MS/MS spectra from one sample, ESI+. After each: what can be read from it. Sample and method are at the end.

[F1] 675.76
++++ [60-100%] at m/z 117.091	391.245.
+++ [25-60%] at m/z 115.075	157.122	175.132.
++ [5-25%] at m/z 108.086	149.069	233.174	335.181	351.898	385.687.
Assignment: Low-mass fragments fit 157.122 C9H17O2+, 117.091 C6H13O2+, 115.075 C6H11O2+. No confident formula. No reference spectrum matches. Eluted at 8.5 min.

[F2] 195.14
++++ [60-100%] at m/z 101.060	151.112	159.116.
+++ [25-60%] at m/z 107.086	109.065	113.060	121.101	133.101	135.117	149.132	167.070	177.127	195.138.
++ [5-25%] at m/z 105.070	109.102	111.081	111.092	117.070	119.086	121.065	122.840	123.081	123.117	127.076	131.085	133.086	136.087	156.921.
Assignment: Low-mass fragments fit 127.076 C7H11O2+, 123.117 C9H15+, 123.081 C8H11O+, 121.065 C8H9O+, 113.060 C6H9O2+, 111.081 C7H11O+, 109.102 C8H13+, 109.065 C7H9O+, 107.086 C8H11+, 105.070 C8H9+, 101.060 C5H9O2+. No confident formula. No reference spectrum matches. Eluted at 8.5 min.

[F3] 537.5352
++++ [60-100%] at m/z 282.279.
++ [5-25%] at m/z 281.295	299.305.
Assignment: No confident formula. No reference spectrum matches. Eluted at 8.5 min.

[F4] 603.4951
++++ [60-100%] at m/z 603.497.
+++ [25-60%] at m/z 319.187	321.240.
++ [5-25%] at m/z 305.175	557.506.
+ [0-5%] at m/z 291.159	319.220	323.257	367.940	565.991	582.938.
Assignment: No confident formula. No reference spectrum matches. Eluted at 8.6 min.

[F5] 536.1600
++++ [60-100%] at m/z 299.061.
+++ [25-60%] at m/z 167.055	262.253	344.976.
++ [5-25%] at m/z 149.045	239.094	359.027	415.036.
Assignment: Reads as siloxane background ion. Eluted at 8.6 min.

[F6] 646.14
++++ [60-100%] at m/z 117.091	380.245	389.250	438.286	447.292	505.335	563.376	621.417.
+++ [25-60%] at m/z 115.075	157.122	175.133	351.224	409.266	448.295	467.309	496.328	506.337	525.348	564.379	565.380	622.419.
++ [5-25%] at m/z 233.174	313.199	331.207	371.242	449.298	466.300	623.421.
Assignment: Low-mass fragments fit 157.122 C9H17O2+, 117.091 C6H13O2+, 115.075 C6H11O2+. No confident formula. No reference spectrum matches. Eluted at 8.6 min.

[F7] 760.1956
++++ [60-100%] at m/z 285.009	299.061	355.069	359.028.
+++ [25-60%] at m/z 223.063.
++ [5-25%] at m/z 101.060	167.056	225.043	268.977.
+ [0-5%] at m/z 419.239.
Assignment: Reads as siloxane background ion. Eluted at 8.6 min.

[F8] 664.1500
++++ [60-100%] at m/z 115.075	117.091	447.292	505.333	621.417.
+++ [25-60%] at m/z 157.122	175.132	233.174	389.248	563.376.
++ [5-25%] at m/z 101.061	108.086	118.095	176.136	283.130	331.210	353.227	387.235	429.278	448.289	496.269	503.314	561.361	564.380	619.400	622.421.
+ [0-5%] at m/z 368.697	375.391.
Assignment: Low-mass fragments fit 157.122 C9H17O2+, 117.091 C6H13O2+, 115.075 C6H11O2+. No confident formula. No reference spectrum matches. Eluted at 8.6 min.

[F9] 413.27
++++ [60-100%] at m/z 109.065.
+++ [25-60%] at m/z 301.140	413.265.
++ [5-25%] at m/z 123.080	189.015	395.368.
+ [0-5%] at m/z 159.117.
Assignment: Low-mass fragments fit 123.080 C8H11O+, 109.065 C7H9O+. No confident formula. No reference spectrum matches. Eluted at 8.6 min.

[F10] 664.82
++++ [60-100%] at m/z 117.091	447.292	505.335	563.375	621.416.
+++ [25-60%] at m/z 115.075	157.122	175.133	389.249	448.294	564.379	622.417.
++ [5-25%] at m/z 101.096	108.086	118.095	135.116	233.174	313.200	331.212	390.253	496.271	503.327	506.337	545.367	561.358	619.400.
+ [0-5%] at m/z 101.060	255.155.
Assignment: Low-mass fragments fit 157.122 C9H17O2+, 135.116 C10H15+, 117.091 C6H13O2+, 115.075 C6H11O2+, 101.096 C6H13O+. No confident formula. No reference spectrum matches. Eluted at 8.7 min.

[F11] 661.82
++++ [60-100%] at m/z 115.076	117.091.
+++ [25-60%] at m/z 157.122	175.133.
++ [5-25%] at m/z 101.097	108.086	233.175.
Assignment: Low-mass fragments fit 157.122 C9H17O2+, 117.091 C6H13O2+, 115.076 C6H11O2+, 101.097 C6H13O+. No confident formula. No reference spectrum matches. Eluted at 8.7 min.

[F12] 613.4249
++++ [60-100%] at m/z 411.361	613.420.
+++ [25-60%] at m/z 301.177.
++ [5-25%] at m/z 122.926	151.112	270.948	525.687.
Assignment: Low-mass fragments fit 151.112 C10H15O+. No confident formula. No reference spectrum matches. Eluted at 8.7 min.

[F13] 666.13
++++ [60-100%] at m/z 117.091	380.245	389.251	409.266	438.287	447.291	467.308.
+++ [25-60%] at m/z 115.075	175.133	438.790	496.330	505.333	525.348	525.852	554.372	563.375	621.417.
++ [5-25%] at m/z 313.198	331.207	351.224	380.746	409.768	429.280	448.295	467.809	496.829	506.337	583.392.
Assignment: Low-mass fragments fit 117.091 C6H13O2+, 115.075 C6H11O2+. No confident formula. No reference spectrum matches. Eluted at 8.7 min.

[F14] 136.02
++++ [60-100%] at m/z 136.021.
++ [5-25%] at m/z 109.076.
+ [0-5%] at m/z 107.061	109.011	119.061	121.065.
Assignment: No confident formula. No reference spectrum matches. Eluted at 8.7 min.

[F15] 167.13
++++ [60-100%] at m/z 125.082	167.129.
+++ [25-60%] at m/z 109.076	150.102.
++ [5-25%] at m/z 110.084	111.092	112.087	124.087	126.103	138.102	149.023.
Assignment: Low-mass fragments fit 150.102 C8H12N3+, 138.102 C7H12N3+, 126.103 C6H12N3+, 125.082 C5H9N4+, 124.087 C6H10N3+, 111.092 C6H11N2+, 109.076 C6H9N2+. No confident formula. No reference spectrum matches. Eluted at 8.8 min.

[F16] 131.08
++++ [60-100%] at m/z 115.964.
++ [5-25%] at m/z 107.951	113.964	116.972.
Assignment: Reads as inorganic or metal-containing ion. Eluted at 8.8 min.

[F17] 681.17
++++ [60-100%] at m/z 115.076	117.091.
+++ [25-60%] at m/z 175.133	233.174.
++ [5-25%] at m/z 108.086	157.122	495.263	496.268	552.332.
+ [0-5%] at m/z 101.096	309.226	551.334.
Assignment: Low-mass fragments fit 157.122 C9H17O2+, 117.091 C6H13O2+, 115.076 C6H11O2+. No confident formula. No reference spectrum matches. Eluted at 8.8 min.

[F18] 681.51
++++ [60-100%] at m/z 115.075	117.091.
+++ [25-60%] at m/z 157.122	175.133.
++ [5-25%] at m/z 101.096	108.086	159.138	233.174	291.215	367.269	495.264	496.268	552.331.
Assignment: Low-mass fragments fit 159.138 C9H19O2+, 157.122 C9H17O2+, 117.091 C6H13O2+, 115.075 C6H11O2+, 101.096 C6H13O+. No confident formula. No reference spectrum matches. Eluted at 8.8 min.

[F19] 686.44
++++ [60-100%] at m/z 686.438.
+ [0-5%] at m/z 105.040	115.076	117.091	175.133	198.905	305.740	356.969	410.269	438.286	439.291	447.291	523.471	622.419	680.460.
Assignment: Low-mass fragments fit 117.091 C6H13O2+, 115.076 C6H11O2+. No confident formula. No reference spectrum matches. Eluted at 8.9 min.

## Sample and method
The study covers: Homo sapiens, Felis catus
Acquired on: qExactive
Study design: Swab samples from skin, mouth, stool, fermented foods and household surfaces were collected from people who ferment foods at home, to study the chemical ecology of home food fermentation. Samples were analysed by untargeted LC-MS/MS within 48 hours of collection.
Run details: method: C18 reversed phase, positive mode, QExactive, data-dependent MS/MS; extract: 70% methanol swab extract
Data set: Fermentation Festival Samples GNPS
Tags: Fermentation
